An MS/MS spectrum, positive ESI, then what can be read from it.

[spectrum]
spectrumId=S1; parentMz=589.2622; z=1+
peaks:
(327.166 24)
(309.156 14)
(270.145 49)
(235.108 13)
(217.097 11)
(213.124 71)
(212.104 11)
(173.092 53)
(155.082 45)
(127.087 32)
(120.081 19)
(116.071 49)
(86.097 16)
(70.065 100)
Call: Best ion formula, uncertain: C27H37N6O9+. (p = 0.80). Eluted at 149 s.
Peak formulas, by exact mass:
- 309.156 C14H21N4O4+
- 270.145 C12H20N3O4+
- 235.108 C12H15N2O3+
- 217.097 C12H13N2O2+
- 213.124 C10H17N2O3+
- 212.104 C9H14N3O3+
- 173.092 C7H13N2O3+
- 155.082 C7H11N2O2+
- 127.087 C6H11N2O+
- 120.081 C8H10N+
- 116.071 C5H10NO2+
- 86.097 C5H12N+
- 70.065 C4H8N+

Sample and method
Source: Homo sapiens
Mass spectrometer: Q Exactive
Preparation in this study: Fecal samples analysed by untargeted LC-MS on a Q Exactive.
Material: feces
Clinical group: inflammatory bowel disease
Dataset: IBD Stool Samples Metabolomics
MassIVE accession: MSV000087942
